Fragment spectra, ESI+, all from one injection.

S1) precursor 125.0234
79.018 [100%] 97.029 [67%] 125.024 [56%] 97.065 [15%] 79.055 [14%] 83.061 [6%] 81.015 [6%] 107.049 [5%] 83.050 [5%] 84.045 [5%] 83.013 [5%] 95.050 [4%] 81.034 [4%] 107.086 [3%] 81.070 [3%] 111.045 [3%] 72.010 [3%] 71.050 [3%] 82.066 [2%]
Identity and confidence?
C6H5O3+; most likely C6H4O3 as [M+H]+. No structure assigned. Confidence 0.72. RT = 956 s.
Fragment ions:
79.018: C5H3O+ (CH2O2 lost)
83.013: C4H3O2+ (C2H2O lost)
97.029: C5H5O2+ (CO lost)
125.024: precursor
Candidates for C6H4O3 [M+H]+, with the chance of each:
12% 2,5-Furandicarboxaldehyde, O=Cc1ccc(C=O)o1
4% 6-oxopyran-3-carbaldehyde, O=Cc1ccc(=O)oc1
4% 2-(5-oxofuran-2-ylidene)acetaldehyde, O=CC=C1C=CC(=O)O1
3% 7,8-dioxabicyclo[4.2.0]octa-1,3,5-trien-2-ol, Oc1cccc2ooc12
77% not listed

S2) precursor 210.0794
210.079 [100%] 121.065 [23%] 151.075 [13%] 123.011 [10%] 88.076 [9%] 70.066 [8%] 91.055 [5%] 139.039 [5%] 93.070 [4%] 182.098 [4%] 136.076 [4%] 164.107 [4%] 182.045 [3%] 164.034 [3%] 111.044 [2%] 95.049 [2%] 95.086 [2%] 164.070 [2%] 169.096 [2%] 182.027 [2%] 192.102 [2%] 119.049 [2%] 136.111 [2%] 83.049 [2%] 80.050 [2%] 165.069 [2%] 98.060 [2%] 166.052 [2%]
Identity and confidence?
Tentative composition C7H16NO4S+. RT = 951 s

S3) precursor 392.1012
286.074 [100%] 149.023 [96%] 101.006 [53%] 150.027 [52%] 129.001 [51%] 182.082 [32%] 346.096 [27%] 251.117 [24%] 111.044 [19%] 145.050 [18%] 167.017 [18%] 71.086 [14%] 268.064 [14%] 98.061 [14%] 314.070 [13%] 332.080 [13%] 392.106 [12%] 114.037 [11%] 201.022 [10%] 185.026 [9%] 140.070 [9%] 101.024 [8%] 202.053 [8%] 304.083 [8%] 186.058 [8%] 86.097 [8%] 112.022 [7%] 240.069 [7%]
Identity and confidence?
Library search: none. Candidate ion formulas, none certain: C15H22NO9S+ 0.68. If right, neutral C15H21NO9S, [M+H]+. If C15H22NO9S+: fragments: 346.096 C14H20NO7S+, 332.080 C13H18NO7S+, 314.070 C13H16NO6S+, 286.074 C12H16NO5S+, 268.064 C12H14NO4S+, 240.069 C11H14NO3S+, 202.053 C8H12NO3S+, 201.022 C8H9O4S+, 186.058 C8H12NO2S+, 182.082 C9H12NO3+, 167.017 C8H7O2S+, 149.023 C8H5O3+, 145.050 C6H9O4+, 140.070 C7H10NO2+, 129.001 C5H5O2S+, 114.037 C5H8NS+, 112.022 C5H6NS+, 111.044 C6H7O2+, 101.024 C4H5O3+, 101.006 C4H5OS+, 98.061 C5H8NO+, 86.097 C5H12N+, 71.086 C5H11+. Losses from the precursor: CH2O2 to 346.096, C2H4O2 to 332.080. RT = 951 s

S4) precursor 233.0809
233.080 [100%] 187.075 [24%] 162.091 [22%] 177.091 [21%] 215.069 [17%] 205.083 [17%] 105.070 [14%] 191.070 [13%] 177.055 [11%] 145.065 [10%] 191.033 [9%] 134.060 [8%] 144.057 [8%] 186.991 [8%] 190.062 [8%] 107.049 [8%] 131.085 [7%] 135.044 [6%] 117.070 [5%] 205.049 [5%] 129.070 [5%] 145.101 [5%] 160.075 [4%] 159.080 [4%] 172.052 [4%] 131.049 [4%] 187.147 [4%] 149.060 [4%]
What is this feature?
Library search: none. Formula: undetermined. Losses from the precursor: C2H4 to 205.049, C2H2O to 191.070, C3H6 to 191.033, CH2O2 to 187.075. Low-mass fragments fit 145.101 C11H13+, 145.065 C10H9O+, 131.049 C9H7O+, 117.070 C9H9+, 107.049 C7H7O+, 105.070 C8H9+. RT = 949 s

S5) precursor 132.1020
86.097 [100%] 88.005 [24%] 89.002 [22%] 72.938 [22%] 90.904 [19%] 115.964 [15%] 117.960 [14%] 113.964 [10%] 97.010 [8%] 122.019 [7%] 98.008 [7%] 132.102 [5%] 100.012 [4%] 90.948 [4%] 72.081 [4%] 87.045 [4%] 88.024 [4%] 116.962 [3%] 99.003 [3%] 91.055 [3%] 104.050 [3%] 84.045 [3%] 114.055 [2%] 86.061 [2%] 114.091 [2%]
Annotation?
C6H14NO2+; most likely C6H13NO2 as [M+H]+. No structure assigned. Much of the strong signal is not assigned to this ion. RT = 953 s

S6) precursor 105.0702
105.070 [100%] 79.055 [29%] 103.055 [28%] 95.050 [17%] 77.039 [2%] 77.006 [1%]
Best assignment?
The ion is C8H9+. RT = 949 s

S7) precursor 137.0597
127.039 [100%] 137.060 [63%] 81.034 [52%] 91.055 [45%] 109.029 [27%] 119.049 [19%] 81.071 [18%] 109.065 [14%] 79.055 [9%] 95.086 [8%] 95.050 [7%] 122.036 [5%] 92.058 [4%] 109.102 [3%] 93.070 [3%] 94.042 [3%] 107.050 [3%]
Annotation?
The ion is C8H9O2+. Confidence 1.00. RT = 955 s.
Fragment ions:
79.055: C6H7+ (C2H2O2 lost)
81.034: C5H5O+ (C3H4O lost)
81.071: C6H9+ (C2O2 lost)
91.055: C7H7+ (CH2O2 lost)
95.050: C6H7O+ (C2H2O lost)
109.029: C6H5O2+ (C2H4 lost)
109.065: C7H9O+ (CO lost)
119.049: C8H7O+ (H2O lost)
137.060: precursor

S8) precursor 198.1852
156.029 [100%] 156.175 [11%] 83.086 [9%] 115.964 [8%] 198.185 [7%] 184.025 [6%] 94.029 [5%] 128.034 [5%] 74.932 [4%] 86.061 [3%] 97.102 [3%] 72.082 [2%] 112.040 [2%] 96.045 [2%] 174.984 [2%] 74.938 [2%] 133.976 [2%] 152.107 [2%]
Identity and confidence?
C12H24NO+; most likely C12H23NO as [M+H]+. No structure assigned. Much of the strong signal is not assigned to this ion. RT = 952 s

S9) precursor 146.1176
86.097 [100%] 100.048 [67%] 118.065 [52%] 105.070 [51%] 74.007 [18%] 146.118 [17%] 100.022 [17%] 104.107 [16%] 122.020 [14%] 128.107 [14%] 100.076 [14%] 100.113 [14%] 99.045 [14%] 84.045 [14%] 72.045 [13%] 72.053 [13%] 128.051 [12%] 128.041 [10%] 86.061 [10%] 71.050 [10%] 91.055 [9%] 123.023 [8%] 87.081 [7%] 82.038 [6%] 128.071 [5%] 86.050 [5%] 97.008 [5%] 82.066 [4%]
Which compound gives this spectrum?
The ion is C7H16NO2+. RT = 958 s

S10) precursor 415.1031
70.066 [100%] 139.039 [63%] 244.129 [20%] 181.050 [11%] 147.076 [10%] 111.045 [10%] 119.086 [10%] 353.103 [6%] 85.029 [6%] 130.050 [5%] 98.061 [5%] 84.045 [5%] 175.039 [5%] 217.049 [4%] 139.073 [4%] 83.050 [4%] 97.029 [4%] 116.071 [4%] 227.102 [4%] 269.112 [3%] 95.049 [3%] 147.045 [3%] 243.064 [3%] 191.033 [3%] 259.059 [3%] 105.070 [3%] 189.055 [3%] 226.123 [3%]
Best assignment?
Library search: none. Formula: undetermined. Low-mass fragments fit 147.076 C5H11N2O3+, 139.039 C7H7O3+, 119.086 C9H11+, 111.045 C6H7O2+, 85.029 C4H5O2+. RT = 956 s

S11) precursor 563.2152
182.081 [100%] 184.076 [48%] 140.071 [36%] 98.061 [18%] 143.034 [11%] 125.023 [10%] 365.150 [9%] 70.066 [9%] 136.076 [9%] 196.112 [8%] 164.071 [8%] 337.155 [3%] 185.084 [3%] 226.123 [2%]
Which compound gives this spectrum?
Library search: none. Candidate ion formulas, none certain: C32H32N2NaO6+ 0.10. Low-mass fragments fit 143.034 C6H7O4+, 140.071 C7H10NO2+, 136.076 C8H10NO+, 125.023 C6H5O3+, 98.061 C5H8NO+, 70.066 C4H8N+. RT = 955 s

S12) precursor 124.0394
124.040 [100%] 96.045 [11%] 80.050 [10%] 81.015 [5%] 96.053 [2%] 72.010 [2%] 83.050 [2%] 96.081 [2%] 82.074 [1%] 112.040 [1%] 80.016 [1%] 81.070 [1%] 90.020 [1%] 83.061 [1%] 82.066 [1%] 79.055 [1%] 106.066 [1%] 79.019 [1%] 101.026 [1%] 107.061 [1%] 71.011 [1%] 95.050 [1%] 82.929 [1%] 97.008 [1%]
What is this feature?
C6H6NO2+; most likely C6H5NO2 as [M+H]+. No structure assigned. Confidence 0.78. RT = 953 s.
Fragment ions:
79.019: C5H3O+ (CH3NO lost)
80.050: C5H6N+ (CO2 lost)
96.045: C5H6NO+ (CO lost)
124.040: precursor
Candidates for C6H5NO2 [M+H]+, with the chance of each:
21% nicotinic acid, O=C(O)c1cccnc1
6% Isonicotinic acid, O=C(O)c1ccncc1
73% not listed

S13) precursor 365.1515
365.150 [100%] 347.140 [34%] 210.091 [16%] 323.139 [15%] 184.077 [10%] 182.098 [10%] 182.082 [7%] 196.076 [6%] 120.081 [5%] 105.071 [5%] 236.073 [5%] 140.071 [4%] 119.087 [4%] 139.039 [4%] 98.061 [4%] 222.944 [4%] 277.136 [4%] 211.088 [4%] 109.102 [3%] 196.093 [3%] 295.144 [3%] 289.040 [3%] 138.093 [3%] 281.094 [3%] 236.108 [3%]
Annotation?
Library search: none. Formula: undetermined. Low-mass fragments fit 140.071 C7H10NO2+, 139.039 C7H7O3+, 120.081 C8H10N+. Possible markers: 120.081 (phenylalanine immonium). RT = 948 s

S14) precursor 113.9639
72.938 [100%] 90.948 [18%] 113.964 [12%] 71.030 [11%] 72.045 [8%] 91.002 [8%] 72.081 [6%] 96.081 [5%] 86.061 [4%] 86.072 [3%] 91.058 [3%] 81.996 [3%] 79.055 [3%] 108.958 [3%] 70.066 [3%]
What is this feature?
Likely iron adduct ion: FeC2H4NO+. Confidence 0.97. RT = 949 s

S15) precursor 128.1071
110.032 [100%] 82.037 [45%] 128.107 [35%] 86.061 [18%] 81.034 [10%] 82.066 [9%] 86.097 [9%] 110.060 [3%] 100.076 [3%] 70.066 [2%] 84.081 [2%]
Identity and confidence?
Tentative composition C7H14NO+. Much of the strong signal is not assigned to this ion. RT = 955 s

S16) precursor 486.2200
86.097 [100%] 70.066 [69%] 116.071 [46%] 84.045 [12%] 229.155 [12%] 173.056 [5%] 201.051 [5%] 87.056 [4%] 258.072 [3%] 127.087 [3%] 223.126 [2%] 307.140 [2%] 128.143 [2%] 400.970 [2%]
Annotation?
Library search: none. Formula: undetermined. Low-mass fragments fit 173.056 C6H9N2O4+, 116.071 C5H10NO2+, 86.097 C5H12N+, 84.045 C4H6NO+. Possible markers: 86.097 (leucine or isoleucine immonium). RT = 951 s

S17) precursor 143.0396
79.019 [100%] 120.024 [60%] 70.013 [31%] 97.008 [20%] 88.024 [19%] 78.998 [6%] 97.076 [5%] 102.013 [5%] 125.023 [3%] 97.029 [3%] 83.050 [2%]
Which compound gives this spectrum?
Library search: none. Formula: undetermined. RT = 950 s

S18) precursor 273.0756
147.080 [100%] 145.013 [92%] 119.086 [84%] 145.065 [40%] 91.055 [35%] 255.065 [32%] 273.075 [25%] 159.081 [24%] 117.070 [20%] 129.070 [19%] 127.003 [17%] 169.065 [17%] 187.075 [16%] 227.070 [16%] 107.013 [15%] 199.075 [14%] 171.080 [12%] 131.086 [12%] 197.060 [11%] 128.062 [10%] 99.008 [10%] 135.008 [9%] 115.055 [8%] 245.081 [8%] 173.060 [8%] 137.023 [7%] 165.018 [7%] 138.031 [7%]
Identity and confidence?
C15H13O5+; most likely C15H12O5 as [M+H]+. No structure assigned. Confidence 0.79. RT = 952 s.
Fragment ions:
91.055: C7H7+ (C8H6O5 lost)
99.008: C4H3O3+ (C11H10O2 lost)
115.055: C9H7+ (C6H6O5 lost)
117.070: C9H9+ (C6H4O5 lost)
127.003: C5H3O4+ (C10H10O lost)
128.062: C10H8+•
129.070: C10H9+ (C5H4O5 lost)
137.023: C7H5O3+ (C8H8O2 lost)
145.013: C5H5O5+ (C10H8 lost)
145.065: C10H9O+ (C5H4O4 lost)
159.081: C11H11O+ (C4H2O4 lost)
165.018: C8H5O4+ (C7H8O lost)
169.065: C12H9O+ (C3H4O4 lost)
171.080: C12H11O+ (C3H2O4 lost)
173.060: C11H9O2+ (C4H4O3 lost)
187.075: C12H11O2+ (C3H2O3 lost)
197.060: C13H9O2+ (C2H4O3 lost)
199.075: C13H11O2+ (C2H2O3 lost)
227.070: C14H11O3+ (CH2O2 lost)
245.081: C14H13O4+ (CO lost)
255.065: C15H11O4+ (H2O lost)
273.075: precursor

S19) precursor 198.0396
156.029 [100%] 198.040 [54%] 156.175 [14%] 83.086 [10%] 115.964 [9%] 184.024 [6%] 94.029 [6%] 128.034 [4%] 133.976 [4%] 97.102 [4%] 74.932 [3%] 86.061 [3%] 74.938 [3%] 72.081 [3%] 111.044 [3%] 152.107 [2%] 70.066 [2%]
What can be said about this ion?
C8H8NO5+; most likely C8H7NO5 as [M+H]+. No structure assigned. Confidence 0.84. RT = 948 s.
Fragment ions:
94.029: C5H4NO+ (C3H4O4 lost)
156.029: C6H6NO4+ (C2H2O lost)
184.024: C7H6NO5+ (CH2 lost)
198.040: precursor

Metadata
Organism listed for the study: Streptomyces
Mass spectrometer: Q Exactive
Extract: methanol
Genotype: wild type
Study: Comparative genomics metabolomics analysis of Streptomyces species
